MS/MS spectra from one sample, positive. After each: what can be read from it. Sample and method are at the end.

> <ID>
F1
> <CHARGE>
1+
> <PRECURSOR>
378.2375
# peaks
70.0651(8%) = C4H8N+
72.0807(45%) = C4H10N+
86.0962(18%) = C5H12N+
120.0805(100%) = C8H10N+
185.1644(5%) = C10H21N2O+
219.1487(42%) = C13H19N2O+
247.1435(22%) = C14H19N2O2+
Call: [M+H]+ of C20H31N3O4; a weak lead is Phe-Leu-Val, CC(C)CC(NC(=O)C(N)Cc1ccccc1)C(=O)NC(C(=O)O)C(C)C or something close to it. Likely class: Polypeptides. Confidence 0.53. tR 143 s.

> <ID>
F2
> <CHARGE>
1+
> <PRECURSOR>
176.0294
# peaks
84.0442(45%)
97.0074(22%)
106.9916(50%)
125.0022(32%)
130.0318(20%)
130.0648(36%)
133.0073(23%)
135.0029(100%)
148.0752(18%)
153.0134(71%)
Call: Unassigned. tR 86 s.

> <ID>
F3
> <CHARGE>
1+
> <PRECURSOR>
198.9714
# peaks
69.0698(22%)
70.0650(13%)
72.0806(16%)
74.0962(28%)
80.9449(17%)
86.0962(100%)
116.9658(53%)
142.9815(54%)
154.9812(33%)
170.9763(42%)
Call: Mass differences fit CO to 170.9763, CO2 to 154.9812. tR 82 s.

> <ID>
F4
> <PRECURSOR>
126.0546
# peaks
56.9650(3%)
70.0651(4%) = C4H8N+
80.0493(14%) = C5H6N+
81.0334(6%) = C5H5O+
84.0442(6%) = C4H6NO+
84.9595(42%)
98.0598(6%) = C5H8NO+
102.9700(5%)
108.0441(24%) = C6H6NO+
126.0547(100%) = C6H8NO2+ (precursor)
Call: C6H8NO2+; most likely C6H7NO2 as [M+H]+. No structure assigned. Likely class: Phenols. Confidence 0.93. tR 66 s.
Possible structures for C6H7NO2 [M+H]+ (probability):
0.07 4-aminobenzene-1,3-diol, Nc1ccc(O)cc1O
0.07 4-Aminocatechol, Nc1ccc(O)c(O)c1
0.07 3-aminobenzene-1,2-diol, Nc1cccc(O)c1O
0.05 2-aminobenzene-1,3-diol, Nc1c(O)cccc1O
0.04 aminohydroquinone, Nc1cc(O)ccc1O
0.70 not listed

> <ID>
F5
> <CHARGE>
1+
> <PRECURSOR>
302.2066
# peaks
69.0698(6%) = C5H9+
70.0651(9%) = C4H8N+
72.0806(24%) = C4H10N+
86.0962(100%) = C5H12N+
185.1645(14%) = C10H21N2O+
189.1230(7%) = C8H17N2O3+
199.1800(20%) = C11H23N2O+
213.1592(9%) = C11H21N2O2+
227.1748(8%) = C12H23N2O2+
Call: [M+H]+ of C14H27N3O4; a weak lead is Ile-Val-Ala, CCC(C)C(N)C(=O)NC(C(=O)NC(C)C(=O)O)C(C)C or something close to it. Confidence 0.51. tR 61 s.
Possible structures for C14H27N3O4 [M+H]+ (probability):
0.24 Ile-Val-Ala, CCC(C)C(N)C(=O)NC(C(=O)NC(C)C(=O)O)C(C)C
0.04 Val-Ile-Ala, CCC(C)C(NC(=O)C(N)C(C)C)C(=O)NC(C)C(=O)O
0.03 Leu-Val-Ala, CC(C)CC(N)C(=O)NC(C(=O)NC(C)C(=O)O)C(C)C
0.69 not listed

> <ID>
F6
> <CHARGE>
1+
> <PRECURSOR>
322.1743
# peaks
70.0650(25%) = C4H8N+
72.0806(52%) = C4H10N+
84.0807(8%) = C5H10N+
86.0963(18%) = C5H12N+
110.0712(9%) = C5H8N3+
120.0805(100%) = C8H10N+
219.1486(35%) = C13H19N2O+
247.1437(12%) = C14H19N2O2+
268.0393(13%)
322.1746(20%) = C16H24N3O4+ (precursor)
Call: Tentative composition C16H24N3O4+. Confidence 0.72. tR 109 s.
Possible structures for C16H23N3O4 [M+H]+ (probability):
0.15 Phe-Val-Gly, CC(C)C(NC(=O)C(N)Cc1ccccc1)C(=O)NCC(=O)O
0.85 not listed

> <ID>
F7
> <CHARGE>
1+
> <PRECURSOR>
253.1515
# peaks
56.0496(13%) = C3H6N+
70.0650(41%) = C4H8N+
84.0806(29%) = C5H10N+
86.0962(13%) = C5H12N+
110.0711(17%)
120.0805(87%) = C8H10N+
129.1019(18%) = C6H13N2O+
136.0755(34%) = C8H10NO+
156.0763(13%)
253.1518(100%) = C11H22N2NaO3+ (precursor)
Call: C11H22N2NaO3+; most likely C11H22N2O3 as [M+Na]+. No structure assigned. Likely class: Carboxylic acids and derivatives. Confidence 0.81. tR 67 s.

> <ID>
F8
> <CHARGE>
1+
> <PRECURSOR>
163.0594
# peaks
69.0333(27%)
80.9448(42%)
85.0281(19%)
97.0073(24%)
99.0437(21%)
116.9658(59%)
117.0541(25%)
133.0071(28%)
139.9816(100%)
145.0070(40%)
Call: Composition C6H11O5+; not identified further. Some main peaks are unassigned, so the spectrum may be mixed. tR 94 s.

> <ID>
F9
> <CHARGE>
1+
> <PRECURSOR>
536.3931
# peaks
70.0648(5%) = C4H8N+
86.0962(100%) = C5H12N+
146.1171(64%) = C7H16NO2+
149.0231(12%) = C8H5O3+
Call: Tentative composition C31H54NO6+. Confidence 0.75. tR 73 s.

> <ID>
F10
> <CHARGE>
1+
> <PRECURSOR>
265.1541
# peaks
55.0544(11%) = C4H7+
72.0806(100%) = C4H10N+
120.0804(46%) = C8H10N+
166.0857(12%) = C9H12NO2+
265.1539(9%) = C14H21N2O3+ (precursor)
Call: Likely Valylphenylalanine, CC(C)C(N)C(=O)NC(Cc1ccccc1)C(=O)O or a close isomer (C14H20N2O3, [M+H]+). Confidence 0.77. tR 125 s.
Possible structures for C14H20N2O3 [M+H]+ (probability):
0.77 Valylphenylalanine, CC(C)C(N)C(=O)NC(Cc1ccccc1)C(=O)O
0.23 not listed

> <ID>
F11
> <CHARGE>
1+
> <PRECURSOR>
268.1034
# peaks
70.0651(5%) = C4H8N+
72.0807(4%) = C4H10N+
84.0806(5%) = C5H10N+
86.0962(5%)
120.0805(12%) = C8H10N+
136.0615(100%) = C5H6N5+
224.0495(10%)
268.1026(10%) = C10H14N5O4+ (precursor)
Call: [M+H]+ of C10H13N5O4; a weak lead is Adenosine, Nc1ncnc2c1ncn2C1OC(CO)C(O)C1O or something close to it. Confidence 0.58. tR 113 s.
Possible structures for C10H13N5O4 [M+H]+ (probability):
0.29 Adenosine, Nc1ncnc2c1ncn2C1OC(CO)C(O)C1O
0.71 not listed

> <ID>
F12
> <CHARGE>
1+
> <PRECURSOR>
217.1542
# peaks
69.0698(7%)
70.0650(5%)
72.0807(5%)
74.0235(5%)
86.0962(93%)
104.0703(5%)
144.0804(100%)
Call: C10H21N2O3+; most likely C10H20N2O3 as [M+H]+. No structure assigned. tR 118 s.

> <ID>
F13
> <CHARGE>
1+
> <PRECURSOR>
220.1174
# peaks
84.0443(63%) = C4H6NO+
84.0806(31%) = C5H10N+
86.0962(29%) = C5H12N+
90.0548(100%) = C3H8NO2+
142.0316(34%)
174.0574(30%)
192.0652(39%)
196.9380(34%)
202.1068(43%) = C9H16NO4+
220.1144(39%)
Call: [M+H]+ of C9H17NO5; best candidate, uncertain: pantothenic acid, CC(C)(CO)C(O)C(=O)NCCC(=O)O. Confidence 0.63. tR 112 s.
Possible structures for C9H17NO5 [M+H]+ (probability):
0.63 pantothenic acid, CC(C)(CO)C(O)C(=O)NCCC(=O)O
0.04 3-[(3,5-dihydroxy-3-methylpentanoyl)amino]propanoic acid, CC(O)(CCO)CC(=O)NCCC(=O)O
0.33 not listed

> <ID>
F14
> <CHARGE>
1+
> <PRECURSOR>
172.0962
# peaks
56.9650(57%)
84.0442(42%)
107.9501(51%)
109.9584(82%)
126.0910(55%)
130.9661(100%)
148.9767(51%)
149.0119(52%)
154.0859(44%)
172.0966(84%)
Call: Tentative composition C8H14NO3+. tR 58 s.

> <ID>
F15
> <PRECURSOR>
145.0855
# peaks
53.0388(8%) = C4H5+
57.0337(17%) = C3H5O+
62.9291(10%)
71.0490(40%) = C4H7O+
81.0333(9%) = C5H5O+
85.0282(9%) = C4H5O2+
99.0438(100%) = C5H7O2+
121.9659(24%)
127.0387(22%)
145.0855(8%) = C7H13O3+ (precursor)
Call: Composition C7H13O3+; not identified further. Confidence 1.00. tR 109 s.
Possible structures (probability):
0.21 1-butyrylglycerol, CCCC(=O)OCC(O)CO as [M+H-H2O]+
0.03 3-oxopropyl butanoate, CCCC(=O)OCCC=O as [M+H]+
0.76 not listed

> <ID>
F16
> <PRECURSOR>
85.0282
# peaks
55.0180(3%) = C3H3O+
56.0496(2%)
56.9649(2%)
57.0336(21%) = C3H5O+
57.0530(3%)
57.0700(1%)
67.0541(3%)
71.9517(1%)
85.0282(100%) = C4H5O2+ (precursor)
Call: C4H5O2+; most likely C4H4O2 as [M+H]+. No structure assigned. Confidence 0.89. tR 77 s.

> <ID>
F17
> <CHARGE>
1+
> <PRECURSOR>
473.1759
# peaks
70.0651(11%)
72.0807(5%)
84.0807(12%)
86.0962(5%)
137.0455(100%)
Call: By mass alone: 137.0455 C5H5N4O+, 86.0962 C5H12N+, 84.0807 C5H10N+, 72.0807 C4H10N+, 70.0651 C4H8N+. Formula candidates: C21H25N6O7+ 0.09. tR 60 s.

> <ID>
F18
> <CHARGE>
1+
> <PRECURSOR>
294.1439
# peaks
70.0650(8%) = C4H8N+
83.0601(44%) = C4H7N2+
84.0442(50%) = C4H6NO+
84.0806(9%) = C5H10N+
101.0707(7%) = C4H9N2O+
120.0804(100%) = C8H10N+
166.0858(29%) = C9H12NO2+
231.1120(17%) = C13H15N2O2+
276.1334(50%) = C14H18N3O3+
277.1175(29%) = C14H17N2O4+
Call: [M+H]+ of C14H19N3O4; a weak lead is Gln-Phe, NC(=O)CCC(N)C(=O)NC(Cc1ccccc1)C(=O)O or something close to it. Confidence 0.70. tR 61 s.
Possible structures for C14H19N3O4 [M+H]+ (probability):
0.70 Gln-Phe, NC(=O)CCC(N)C(=O)NC(Cc1ccccc1)C(=O)O
0.30 not listed

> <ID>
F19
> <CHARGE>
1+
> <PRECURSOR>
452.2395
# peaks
60.0809(15%) = C3H10N+
70.0651(9%) = C4H8N+
86.0962(63%) = C5H12N+
100.0754(17%) = C5H10NO+
104.1068(100%) = C5H14NO+
110.0710(34%)
124.9996(29%) = C2H6O4P+
146.0807(11%) = C6H12NO3+
184.0730(98%) = C5H15NO4P+
452.2389(40%) = C20H39NO8P+ (precursor)
Call: C20H39NO8P+; most likely C20H38NO8P as [M+H]+. No structure assigned. Likely class: Glycerophospholipids. Confidence 0.82. tR 148 s.

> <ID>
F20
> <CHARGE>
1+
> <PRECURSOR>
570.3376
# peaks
60.0809(17%) = C3H10N+
70.0650(8%) = C4H8N+
86.0962(58%) = C5H12N+
104.1067(84%) = C5H14NO+
124.9995(29%) = C2H6O4P+
184.0729(100%) = C5H15NO4P+
412.2085(10%) = C17H35NO8P+
534.3185(7%) = C26H49NO8P+
552.3282(10%) = C26H51NO9P+
570.3390(9%) = C26H53NO10P+ (precursor)
Call: A weak lead: LPC 18:1;O3, C26H52NO10P, [M+H]+. A better scan would help confirm this. Confidence 0.88. tR 147 s.

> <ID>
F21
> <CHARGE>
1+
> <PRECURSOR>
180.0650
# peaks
72.0806(18%)
84.0806(23%)
95.0489(6%) = C6H7O+
103.0540(4%) = C8H7+
105.0332(100%) = C7H5O+ benzoyl
108.0441(9%) = C6H6NO+
120.0805(91%)
121.0644(5%) = C8H9O+
152.0703(6%) = C8H10NO2+
180.0642(5%) = C9H10NO3+ (precursor)
Call: Likely Hippuric acid, O=C(O)CNC(=O)c1ccccc1 (C9H9NO3, [M+H]+). Likely class: Benzene and substituted derivatives. Confidence 0.71. tR 118 s.
Possible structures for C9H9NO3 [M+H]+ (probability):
0.71 Hippuric acid, O=C(O)CNC(=O)c1ccccc1
0.29 not listed

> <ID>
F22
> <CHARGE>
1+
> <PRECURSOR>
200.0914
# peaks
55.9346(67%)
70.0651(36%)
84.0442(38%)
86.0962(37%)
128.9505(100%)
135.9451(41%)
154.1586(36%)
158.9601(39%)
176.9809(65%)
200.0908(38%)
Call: Tentative composition C9H14NO4+. Another ion of the same compound would help confirm this. tR 111 s.

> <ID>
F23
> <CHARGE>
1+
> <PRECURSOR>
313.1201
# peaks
56.0497(69%) = C3H6N+
61.0108(42%) = C2H5S+
70.0650(64%) = C4H8N+
72.0807(41%) = C4H10N+
86.0961(43%) = C5H12N+
91.0539(40%) = C7H7+
104.0525(81%) = C4H10NS+
110.0708(46%)
136.0755(100%) = C8H10NO+
149.0119(44%)
Call: [M+H]+ of C14H20N2O4S; a weak lead is Methionyl-tyrosine, CSCCC(N)C(=O)NC(Cc1ccc(O)cc1)C(=O)O or something close to it. Likely class: Carboxylic acids and derivatives. Confidence 0.50. tR 76 s.
Possible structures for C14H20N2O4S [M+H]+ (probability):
0.40 Methionyl-tyrosine, CSCCC(N)C(=O)NC(Cc1ccc(O)cc1)C(=O)O
0.05 Tyr-Met, CSCCC(NC(=O)C(N)Cc1ccc(O)cc1)C(=O)O
0.55 not listed

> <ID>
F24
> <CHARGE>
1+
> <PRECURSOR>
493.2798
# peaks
84.0805(16%) = C5H10N+
91.0539(22%) = C7H7+
98.0961(16%) = C6H12N+
112.1117(16%) = C7H14N+
119.0488(41%) = C8H7O+
120.0566(40%) = C8H8O+•
155.1173(34%) = C8H15N2O+
251.0695(19%) = C16H11O3+
265.0851(41%) = C17H13O3+
493.2795(100%) = C28H37N4O4+ (precursor)
Call: C28H37N4O4+; most likely C28H36N4O4 as [M+H]+. No structure assigned. Confidence 0.77. tR 135 s.
Possible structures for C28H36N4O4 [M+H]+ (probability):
0.24 O=C1C2c3cc(ccc3OC2c2ccc(O)cc2)C2CC(O)=NCCCN1CCCCNCCCN2
0.20 O=C1CC2NCCCNCCCCN(CCCN1)C(=O)C=Cc1ccc(O)c(c1)Oc1ccc2cc1
0.06 O=C1CC2NCCCNCCCCN(CCCN1)C(=O)C1c3c(cccc32)OC1c1ccc(O)cc1
0.03 O=C1CC2NCCCCNCCCN(CCCN1)C(=O)C1c3cc2ccc3OC1c1ccc(O)cc1
0.47 not listed

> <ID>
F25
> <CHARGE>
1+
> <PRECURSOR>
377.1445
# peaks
69.0334(14%) = C4H5O+
70.0650(48%) = C4H8N+
72.0806(17%) = C4H10N+
84.0805(12%) = C5H10N+
86.0961(22%) = C5H12N+
120.0804(20%) = C8H10N+
172.0863(26%) = C10H10N3+
216.0761(14%) = C11H10N3O2+
243.0869(63%) = C12H11N4O2+ (*n1c2nc(=O)[nH]c(=O)c-2nc2cc(C)c(C)cc21)
377.1442(100%) = C17H21N4O6+ (precursor)
Call: Likely Riboflavin, Cc1cc2nc3c(=O)[nH]c(=O)nc-3n(CC(O)C(O)C(O)CO)c2cc1C (C17H20N4O6, [M+H]+). Likely class: Pteridines and derivatives. Confidence 0.88. tR 134 s.
Possible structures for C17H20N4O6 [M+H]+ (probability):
0.88 Riboflavin, Cc1cc2nc3c(=O)[nH]c(=O)nc-3n(CC(O)C(O)C(O)CO)c2cc1C
0.12 not listed

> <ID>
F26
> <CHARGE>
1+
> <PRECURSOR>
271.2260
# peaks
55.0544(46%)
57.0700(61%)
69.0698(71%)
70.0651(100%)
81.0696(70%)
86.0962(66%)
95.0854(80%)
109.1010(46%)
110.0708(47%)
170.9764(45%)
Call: By mass alone: 109.1010 C8H13+, 95.0854 C7H11+, 81.0696 C6H9+, 70.0651 C4H8N+, 69.0698 C5H9+, 57.0700 C4H9+, 55.0544 C4H7+. tR 80 s.

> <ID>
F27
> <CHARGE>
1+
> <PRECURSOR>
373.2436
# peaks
70.0651(33%) = C4H8N+
72.0807(18%) = C4H10N+
84.0442(20%) = C4H6NO+
84.0805(20%) = C5H10N+
86.0962(100%) = C5H12N+
130.0496(35%) = C5H8NO3+
147.0761(62%) = C5H11N2O3+
199.1797(13%) = C11H23N2O+
227.1744(10%) = C12H23N2O2+
260.1604(10%) = C11H22N3O4+
Call: [M+H]+ of C17H32N4O5; a weak lead is Ile-Ile-Gln, CCC(C)C(N)C(=O)NC(C(=O)NC(CCC(N)=O)C(=O)O)C(C)CC or something close to it. Likely class: Polypeptides. Confidence 0.52. tR 110 s.
Possible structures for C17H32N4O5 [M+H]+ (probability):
0.17 Ile-Ile-Gln, CCC(C)C(N)C(=O)NC(C(=O)NC(CCC(N)=O)C(=O)O)C(C)CC
0.05 Ile-Leu-Gln, CCC(C)C(N)C(=O)NC(CC(C)C)C(=O)NC(CCC(N)=O)C(=O)O
0.04 Leu-Ile-Gln, CCC(C)C(NC(=O)C(N)CC(C)C)C(=O)NC(CCC(N)=O)C(=O)O
0.04 Leu-Leu-Gln, CC(C)CC(N)C(=O)NC(CC(C)C)C(=O)NC(CCC(N)=O)C(=O)O
0.70 not listed

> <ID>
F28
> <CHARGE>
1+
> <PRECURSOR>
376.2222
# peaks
70.0650(64%) = C4H8N+
72.0807(6%) = C4H10N+
86.0962(100%) = C5H12N+
116.0703(72%) = C5H10NO2+
120.0805(86%) = C8H10N+
199.1800(12%) = C11H23N2O+
227.1749(7%) = C12H23N2O2+
233.1643(33%) = C14H21N2O+
261.1592(18%) = C15H21N2O2+
263.1388(13%) = C14H19N2O3+
Call: [M+H]+ of C20H29N3O4; a weak lead is Leu-Phe-Pro, CC(C)CC(N)C(=O)NC(Cc1ccccc1)C(=O)N1CCCC1C(=O)O or something close to it. Confidence 0.52. tR 138 s.
Possible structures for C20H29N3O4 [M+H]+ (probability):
0.25 Leu-Phe-Pro, CC(C)CC(N)C(=O)NC(Cc1ccccc1)C(=O)N1CCCC1C(=O)O
0.09 Ile-Phe-Pro, CCC(C)C(N)C(=O)NC(Cc1ccccc1)C(=O)N1CCCC1C(=O)O
0.04 Phe-Leu-Pro, CC(C)CC(NC(=O)C(N)Cc1ccccc1)C(=O)N1CCCC1C(=O)O
0.04 Phe-Ile-Pro, CCC(C)C(NC(=O)C(N)Cc1ccccc1)C(=O)N1CCCC1C(=O)O
0.58 not listed

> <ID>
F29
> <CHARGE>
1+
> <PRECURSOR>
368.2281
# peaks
70.0650(10%) = C4H8N+
72.0806(17%) = C4H10N+
84.0806(7%) = C5H10N+
110.0710(100%) = C5H8N3+
164.1177(7%) = C9H14N3+
166.0606(17%) = C7H8N3O2+
220.1075(11%) = C11H14N3O2+
237.1340(35%) = C11H17N4O2+
269.1600(18%) = C12H21N4O3+
368.2285(19%) = C17H30N5O4+ (precursor)
Call: [M+H]+ of C17H29N5O4; a weak lead is CC(C)CC(NC(=O)C(Cc1cnc[nH]1)NC(=O)C(N)C(C)C)C(=O)O or something close to it. Likely class: Polypeptides. Confidence 0.52. tR 117 s.
Possible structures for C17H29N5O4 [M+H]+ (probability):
0.12 CCC(C)C(NC(=O)C(Cc1cnc[nH]1)NC(=O)C(N)C(C)C)C(=O)O
0.12 CC(C)CC(NC(=O)C(Cc1cnc[nH]1)NC(=O)C(N)C(C)C)C(=O)O
0.76 not listed

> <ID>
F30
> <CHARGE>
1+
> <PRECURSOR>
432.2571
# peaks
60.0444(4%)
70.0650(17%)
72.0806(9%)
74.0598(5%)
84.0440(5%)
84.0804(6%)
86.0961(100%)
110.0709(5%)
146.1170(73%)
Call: By mass alone: 146.1170 C7H16NO2+, 110.0709 C5H8N3+, 86.0961 C5H12N+, 84.0804 C5H10N+, 72.0806 C4H10N+, 70.0650 C4H8N+. tR 75 s.

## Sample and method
Species: Mus musculus
Instrument: Q Exactive
Preparation in this study: Aqueous-organic mixed extraction of stomach tissue; reverse phase C8 LC, Q Exactive Plus, positive ESI, data-dependent MS2.
Stomach position: middle
Material: stomach tissue
Time: 89 days
Method: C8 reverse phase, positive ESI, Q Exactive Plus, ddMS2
Health: uninfected
Dataset: Mice GIMap Stomach Positive
Repository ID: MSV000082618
